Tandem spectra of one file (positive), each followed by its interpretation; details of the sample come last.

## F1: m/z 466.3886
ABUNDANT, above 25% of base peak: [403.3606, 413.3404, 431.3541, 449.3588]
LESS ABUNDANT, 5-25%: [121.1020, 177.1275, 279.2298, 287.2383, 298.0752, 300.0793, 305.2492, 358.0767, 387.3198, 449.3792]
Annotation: Ion formula probably C28H52NO4+. This ion alone may not settle the call. Eluted at 2.1 min.

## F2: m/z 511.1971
ABUNDANT, above 25% of base peak: [455.1390 [C19H30NaO7P2+ (loss of C4H8)], 511.2002 [C23H38NaO7P2+ (precursor)]]
LOW ABUNDANCE, below 5%: [184.0729, 390.9741]
Annotation: Ion C23H38NaO7P2+, likely [M+Na]+ of C23H38O7P2; structure open. This ion alone may not settle the call. Eluted at 2.1 min.

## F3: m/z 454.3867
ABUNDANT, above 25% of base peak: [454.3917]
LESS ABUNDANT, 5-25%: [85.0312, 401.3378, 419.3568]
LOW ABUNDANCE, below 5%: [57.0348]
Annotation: Ion formula probably C27H52NO4+. Eluted at 2.4 min.

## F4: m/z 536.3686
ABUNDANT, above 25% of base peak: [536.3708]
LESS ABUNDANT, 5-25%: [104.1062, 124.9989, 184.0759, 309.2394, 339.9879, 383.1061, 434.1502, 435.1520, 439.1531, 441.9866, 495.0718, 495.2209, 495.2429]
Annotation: A weak lead: LPC 19:1, C27H54NO7P, [M+H]+. Eluted at 2.1 min.

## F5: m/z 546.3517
ABUNDANT, above 25% of base peak: [487.2801 [C23H45NaO7P+ (loss of C3H9N)], 546.3508 [C26H54NNaO7P+ (precursor)]]
LESS ABUNDANT, 5-25%: [146.9821 [C2H5NaO4P+], 341.3024]
LOW ABUNDANCE, below 5%: [104.1146, 232.9878, 505.2094, 544.6132]
Annotation: Likely the lipid LPC 18:0 (C26H54NO7P, [M+Na]+). Eluted at 2.3 min.

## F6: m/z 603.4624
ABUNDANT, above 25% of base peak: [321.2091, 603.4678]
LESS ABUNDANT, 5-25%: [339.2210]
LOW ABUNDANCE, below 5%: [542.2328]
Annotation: Candidate ion formulas, none certain: C36H64N2O3P+ (75% of fragment height). Eluted at 2.5 min.

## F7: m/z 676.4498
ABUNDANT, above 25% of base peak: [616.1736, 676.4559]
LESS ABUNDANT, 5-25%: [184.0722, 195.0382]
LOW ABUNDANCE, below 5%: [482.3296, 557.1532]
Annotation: Ion formula probably C35H67NO9P+. Eluted at 2.5 min.

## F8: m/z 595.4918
ABUNDANT, above 25% of base peak: [401.1947, 559.4704 [C36H63O4+ (loss of 2 H2O)], 577.4824 [C36H65O5+ (loss of H2O)], 595.4910 [C36H67O6+ (precursor)]]
LESS ABUNDANT, 5-25%: [279.2333 [C18H31O2+], 289.0655, 391.3647, 401.2274, 405.3812, 435.3469 [C27H47O4+], 436.1721, 523.4596, 541.4581, 578.4749]
Annotation: Ion C36H67O6+, likely [M+H]+ of C36H66O6; structure open. A better scan would help confirm this. Eluted at 2.6 min.
Structure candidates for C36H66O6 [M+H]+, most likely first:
4% CCCCCCC(O)CC=CCCCCCCC(C(=O)O)C(=CCC(O)CCCCCC)CCCCCCCC(=O)O
3% CCCCCCC(O)CC=CCCCCCCC(C(=O)O)C(=CCCCCCCCCO)CCCCCCCC(=O)O
93% other

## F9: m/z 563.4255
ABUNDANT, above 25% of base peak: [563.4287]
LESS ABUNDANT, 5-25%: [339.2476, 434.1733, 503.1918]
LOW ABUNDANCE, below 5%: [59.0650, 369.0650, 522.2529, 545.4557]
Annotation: Ion formula probably C32H60NaO6+. This ion alone may not settle the call. Eluted at 2.1 min.

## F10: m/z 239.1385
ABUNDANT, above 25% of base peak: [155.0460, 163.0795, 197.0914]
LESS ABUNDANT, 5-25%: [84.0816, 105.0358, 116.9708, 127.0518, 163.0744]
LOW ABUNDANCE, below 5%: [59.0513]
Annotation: Candidate ion formulas, none certain: C12H19N2O3+ (49% of fragment height). Neutral losses: C3H6 to 197.0914. Low-mass fragments fit 84.0816 C5H10N+. Eluted at 2.3 min.

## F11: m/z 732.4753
ABUNDANT, above 25% of base peak: [659.2833, 672.4193, 673.4102 [C35H62O10P+ (loss of C3H9N)], 732.4850 [C38H71NO10P+ (precursor)]]
LESS ABUNDANT, 5-25%: [184.0759 [C12H10NO+], 448.9776, 549.4176 [C33H57O6+], 660.2684, 672.1833, 672.4339 [C36H65O9P+•]]
LOW ABUNDANCE, below 5%: [184.0921, 449.0060, 489.3748, 693.7928]
Annotation: A weak lead: PS 32:2, C38H70NO10P, [M+H]+. A better scan would help confirm this. Eluted at 2.6 min.

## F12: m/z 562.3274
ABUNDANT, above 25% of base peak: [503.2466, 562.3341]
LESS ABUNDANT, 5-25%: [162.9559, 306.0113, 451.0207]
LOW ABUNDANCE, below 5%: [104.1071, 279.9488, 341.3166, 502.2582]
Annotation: Candidate ion formulas, none certain: C26H54NNaO6PS+ (72% of fragment height). Eluted at 2.3 min.

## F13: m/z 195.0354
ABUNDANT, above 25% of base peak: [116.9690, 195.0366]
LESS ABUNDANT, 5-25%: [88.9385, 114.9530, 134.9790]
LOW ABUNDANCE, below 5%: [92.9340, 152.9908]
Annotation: Likely inorganic or metal-containing ion. Eluted at 2.3 min.

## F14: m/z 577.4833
ABUNDANT, above 25% of base peak: [577.4813 [C36H65O5+ (precursor)]]
LESS ABUNDANT, 5-25%: [375.3567, 428.7582, 559.4703 [C36H63O4+ (loss of H2O)]]
LOW ABUNDANCE, below 5%: [121.1028, 185.1160, 195.0369, 279.2323 [C18H31O2+], 357.3532 [C26H45+], 391.3565 [C26H47O2+], 405.3582 [C23H49O5+], 434.1593, 457.1689, 541.4611 [C36H61O3+ (loss of 2 H2O)]]
Annotation: Ion formula probably C36H65O5+. Eluted at 2.2 min.

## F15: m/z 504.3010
ABUNDANT, above 25% of base peak: [461.2627 [C21H43NaO7P+ (loss of C2H5N)]]
LESS ABUNDANT, 5-25%: [147.0217, 321.0244, 322.0420, 341.3061 [C21H41O3+], 377.0951, 378.0929, 427.0212, 443.2415, 443.2593]
LOW ABUNDANCE, below 5%: [148.0254, 195.0415, 378.1116, 463.2344]
Annotation: A weak lead: LPE 18:0, C23H48NO7P, [M+Na]+. Eluted at 2.5 min.

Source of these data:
Source: Homo sapiens
Run details: material: plasma; method: QTOF positive mode
Title: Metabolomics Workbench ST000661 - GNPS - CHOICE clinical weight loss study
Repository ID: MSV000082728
